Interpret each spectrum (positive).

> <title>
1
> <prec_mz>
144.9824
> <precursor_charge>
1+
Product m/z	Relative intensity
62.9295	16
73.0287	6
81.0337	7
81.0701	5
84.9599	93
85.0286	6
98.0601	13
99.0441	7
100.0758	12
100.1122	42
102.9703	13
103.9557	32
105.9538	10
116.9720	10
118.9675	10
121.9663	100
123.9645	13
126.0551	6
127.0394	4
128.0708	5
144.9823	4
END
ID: Likely inorganic or metal-containing ion. This scan alone may not settle the call. Confidence 0.78. Eluted at 4.1 min.

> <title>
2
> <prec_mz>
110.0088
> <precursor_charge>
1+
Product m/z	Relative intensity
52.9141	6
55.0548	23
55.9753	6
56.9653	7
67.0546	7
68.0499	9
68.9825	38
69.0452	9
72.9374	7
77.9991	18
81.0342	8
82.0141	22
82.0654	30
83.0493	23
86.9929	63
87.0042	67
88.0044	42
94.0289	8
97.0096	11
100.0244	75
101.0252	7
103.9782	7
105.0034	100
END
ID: Reads as magnesium adduct ion (MgC3H4NO2+). Confidence 0.96. Eluted at 4.5 min.

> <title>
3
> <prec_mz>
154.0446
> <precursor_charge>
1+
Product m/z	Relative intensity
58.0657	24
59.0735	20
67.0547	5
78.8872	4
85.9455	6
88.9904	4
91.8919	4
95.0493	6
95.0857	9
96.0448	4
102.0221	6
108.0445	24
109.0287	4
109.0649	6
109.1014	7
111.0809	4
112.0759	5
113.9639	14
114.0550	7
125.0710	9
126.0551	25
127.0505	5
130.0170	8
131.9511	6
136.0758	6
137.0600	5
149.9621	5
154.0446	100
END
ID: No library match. Formula: undetermined. By mass alone: 109.0649 C7H9O+, 95.0493 C6H7O+, 67.0547 C5H7+. Eluted at 4.1 min.

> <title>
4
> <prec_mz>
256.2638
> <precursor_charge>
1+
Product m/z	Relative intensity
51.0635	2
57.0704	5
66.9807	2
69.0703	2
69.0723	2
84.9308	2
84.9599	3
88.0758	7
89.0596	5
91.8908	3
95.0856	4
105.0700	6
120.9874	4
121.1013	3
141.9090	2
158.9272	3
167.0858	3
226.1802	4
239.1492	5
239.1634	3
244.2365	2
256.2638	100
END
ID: C16H34NO+; most likely C16H33NO as [M+H]+. No structure assigned. Eluted at 4.3 min.

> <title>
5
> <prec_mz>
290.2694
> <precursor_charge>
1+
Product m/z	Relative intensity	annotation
56.0499	3	C3H6N+
57.0704	5	C4H9+
69.9914	2
74.0603	7	C3H8NO+
83.0856	4	C6H11+
86.8667	2
88.0758	4	C4H10NO+
90.9101	2
91.8908	5
95.0461	3
100.9429	2
119.9600	3
122.0812	8	C4H12NO3+ (loss of C12H24)
158.1933	3
187.0755	3
230.9230	3
242.0840	3
242.2481	36	C15H32NO+ (loss of CH4O2)
243.2514	6
290.2692	100	C16H36NO3+ (precursor)
END
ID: The ion is C16H36NO3+. This scan alone may not settle the call. Confidence 0.93. Eluted at 4.1 min.

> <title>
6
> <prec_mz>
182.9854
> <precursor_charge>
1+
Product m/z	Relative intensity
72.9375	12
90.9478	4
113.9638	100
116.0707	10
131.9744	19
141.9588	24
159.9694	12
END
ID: Likely inorganic or metal-containing ion. Confidence 0.80. Eluted at 4.3 min.

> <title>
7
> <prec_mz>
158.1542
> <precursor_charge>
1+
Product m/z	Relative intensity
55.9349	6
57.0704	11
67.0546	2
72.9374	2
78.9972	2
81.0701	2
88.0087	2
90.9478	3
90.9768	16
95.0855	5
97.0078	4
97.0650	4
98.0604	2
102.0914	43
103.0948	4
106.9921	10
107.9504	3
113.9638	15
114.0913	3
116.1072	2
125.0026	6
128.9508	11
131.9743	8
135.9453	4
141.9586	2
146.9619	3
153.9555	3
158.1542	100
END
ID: C9H20NO+; most likely C9H19NO as [M+H]+. No structure assigned. Eluted at 4.1 min.

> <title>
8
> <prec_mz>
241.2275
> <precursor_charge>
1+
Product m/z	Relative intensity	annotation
61.0402	10
69.0704	15	C5H9+ (loss of C9H20N2O)
73.0400	76	C2H5N2O+ (loss of C12H24)
80.9480	8
81.0701	14	C6H9+ (loss of C8H20N2O)
83.0858	8	C6H11+ (loss of C8H18N2O)
97.1011	12	C7H13+ (loss of C7H16N2O)
104.0815	7
107.0856	9	C8H11+ (loss of C6H18N2O)
108.0887	8
109.1013	13	C8H13+ (loss of C6H16N2O)
163.1483	8	C12H19+ (loss of C2H10N2O)
163.1908	6
177.1276	7
179.1062	8
223.0642	13
223.1697	8
225.0438	31
227.0225	9
241.2277	100	C14H29N2O+ (precursor)
END
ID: Tentative composition C14H29N2O+. Confidence 0.81. Eluted at 4.0 min.
Candidates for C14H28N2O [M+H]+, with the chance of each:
3-(3-methylnonan-3-yl)azetidine-1-carboxamide, CCCCCCC(C)(CC)C1CN(C(N)=O)C1: 0.14
something else: 0.86

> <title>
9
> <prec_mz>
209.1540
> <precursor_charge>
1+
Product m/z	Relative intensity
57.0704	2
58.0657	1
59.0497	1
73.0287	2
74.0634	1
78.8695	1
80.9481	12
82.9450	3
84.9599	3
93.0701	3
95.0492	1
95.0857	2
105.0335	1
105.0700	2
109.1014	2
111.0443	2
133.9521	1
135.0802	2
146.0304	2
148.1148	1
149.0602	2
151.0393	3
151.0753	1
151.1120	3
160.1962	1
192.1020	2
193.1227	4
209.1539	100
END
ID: C13H21O2+; most likely C13H20O2 as [M+H]+. No structure assigned. Eluted at 4.3 min.

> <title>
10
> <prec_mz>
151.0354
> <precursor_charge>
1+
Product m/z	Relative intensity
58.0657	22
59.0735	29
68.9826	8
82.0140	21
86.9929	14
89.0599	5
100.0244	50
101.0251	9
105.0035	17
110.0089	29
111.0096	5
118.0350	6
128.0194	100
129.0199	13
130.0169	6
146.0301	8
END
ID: Reads as magnesium adduct ion (MgC5H7N2O2+). This scan alone may not settle the call. Confidence 0.77. Eluted at 4.1 min.

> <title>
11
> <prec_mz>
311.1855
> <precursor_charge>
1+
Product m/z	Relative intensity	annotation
57.0705	21	C4H9+
67.8914	6
88.0082	6
99.0441	9	C5H7O2+
111.0442	8	C6H7O2+
118.9352	7
149.0235	13	C8H5O3+ (loss of C9H22O2)
153.0550	16	C8H9O3+ (loss of C9H18O2)
191.1073	8	C12H15O2+ (loss of C5H12O3)
209.1175	100	C12H17O3+ (loss of C5H10O2)
237.1123	78	C13H17O4+ (loss of C4H10O)
238.1163	14
255.1230	17	C13H19O5+ (loss of C4H8)
304.2621	8
END
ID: C17H27O5+; most likely C17H26O5 as [M+H]+. No structure assigned. Confidence 0.80. Eluted at 4.4 min.

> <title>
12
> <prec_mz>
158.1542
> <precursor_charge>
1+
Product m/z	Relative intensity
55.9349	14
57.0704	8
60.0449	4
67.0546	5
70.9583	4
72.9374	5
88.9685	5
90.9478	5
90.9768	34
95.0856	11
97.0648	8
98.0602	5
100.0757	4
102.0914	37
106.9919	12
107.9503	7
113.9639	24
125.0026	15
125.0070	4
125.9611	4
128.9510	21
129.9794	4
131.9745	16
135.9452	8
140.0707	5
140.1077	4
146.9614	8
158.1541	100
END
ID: The ion is C9H20NO+. This scan alone may not settle the call. Eluted at 4.4 min.

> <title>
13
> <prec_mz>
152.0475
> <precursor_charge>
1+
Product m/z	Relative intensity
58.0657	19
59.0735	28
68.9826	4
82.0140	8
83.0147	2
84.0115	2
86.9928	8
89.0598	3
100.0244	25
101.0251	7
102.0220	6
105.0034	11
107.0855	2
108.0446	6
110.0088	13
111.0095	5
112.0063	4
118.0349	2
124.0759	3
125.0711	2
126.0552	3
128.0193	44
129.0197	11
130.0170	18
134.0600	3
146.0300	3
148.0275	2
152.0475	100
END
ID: Tentative composition C6H11KNO+. Another ion of the same compound would help confirm this. Eluted at 4.5 min.

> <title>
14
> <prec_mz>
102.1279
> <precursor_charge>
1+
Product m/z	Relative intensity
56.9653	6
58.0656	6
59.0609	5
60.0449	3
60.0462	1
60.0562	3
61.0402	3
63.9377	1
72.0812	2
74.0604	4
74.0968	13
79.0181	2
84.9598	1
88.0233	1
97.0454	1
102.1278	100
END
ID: C6H16N+; most likely C6H15N as [M+H]+. No structure assigned. Eluted at 4.4 min.

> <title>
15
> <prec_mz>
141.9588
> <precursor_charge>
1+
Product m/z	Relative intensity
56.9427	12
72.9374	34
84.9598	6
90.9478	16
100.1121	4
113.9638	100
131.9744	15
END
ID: Likely inorganic or metal-containing ion. Confidence 0.80. Eluted at 4.2 min.

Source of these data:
Acquired on: Q Exactive
Run type: blank
Method: solvent blank
